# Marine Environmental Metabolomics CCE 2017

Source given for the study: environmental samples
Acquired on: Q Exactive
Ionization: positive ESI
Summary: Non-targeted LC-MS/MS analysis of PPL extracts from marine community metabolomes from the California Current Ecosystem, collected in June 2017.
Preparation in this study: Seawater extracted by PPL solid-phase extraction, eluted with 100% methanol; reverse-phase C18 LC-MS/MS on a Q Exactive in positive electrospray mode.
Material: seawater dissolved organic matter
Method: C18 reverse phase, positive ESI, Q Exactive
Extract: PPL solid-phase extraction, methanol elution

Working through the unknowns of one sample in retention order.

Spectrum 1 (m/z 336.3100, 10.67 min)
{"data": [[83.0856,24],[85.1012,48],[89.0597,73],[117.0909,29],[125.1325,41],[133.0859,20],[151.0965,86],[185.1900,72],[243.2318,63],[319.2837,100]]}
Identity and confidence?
[M+NH4]+ of C18H38O4; a weak lead is 2-[2-[2-(6-methylundecoxy)ethoxy]ethoxy]ethanol, CCCCCC(C)CCCCCOCCOCCOCCO or something close to it. Likely class: Organooxygen compounds. Estimated probability 0.51.
Fragment ions: 83.0856 C6H11+ | 85.1012 C6H13+ | 117.0909 C6H13O2+ | 125.1325 C9H17+ | 151.0965 C6H15O4+ | 243.2318 C15H31O2+ | 319.2837 C18H39O4+

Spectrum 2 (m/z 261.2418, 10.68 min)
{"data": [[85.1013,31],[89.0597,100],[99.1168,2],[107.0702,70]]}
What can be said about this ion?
[M+H]+ of C15H32O3; probably 2-(2-undecoxyethoxy)ethanol, CCCCCCCCCCCOCCOCCO or a near isomer. Estimated probability 0.72.
Fragment ions: 85.1013 C6H13+ | 107.0702 C4H11O3+
Chance of each structure for C15H32O3 [M+H]+: 72% 2-(2-undecoxyethoxy)ethanol, CCCCCCCCCCCOCCOCCO | 28% none of these

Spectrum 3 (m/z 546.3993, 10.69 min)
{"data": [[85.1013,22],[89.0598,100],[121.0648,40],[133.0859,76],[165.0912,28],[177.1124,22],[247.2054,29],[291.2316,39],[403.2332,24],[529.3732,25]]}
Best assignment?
[M+NH4]+ of C29H52O8; a weak lead is CCCCCCCCCc1ccc(OCCOCCOCCOCCOCCOCCOCCO)cc1 or something close to it. Likely class: Benzene and substituted derivatives. Estimated probability 0.52.
Fragment ions: 85.1013 C6H13+ | 121.0648 C8H9O+ | 165.0912 C10H13O2+ | 247.2054 C17H27O+ | 291.2316 C19H31O2+ | 403.2332 C20H35O8+ | 529.3732 C29H53O8+
Chance of each structure for C29H52O8 [M+NH4]+: 22% CCCCCCCCCc1ccc(OCCOCCOCCOCCOCCOCCOCCO)cc1 | 18% CCCCCCC(C)(C)c1ccc(OCCOCCOCCOCCOCCOCCOCCO)cc1 | 60% none of these
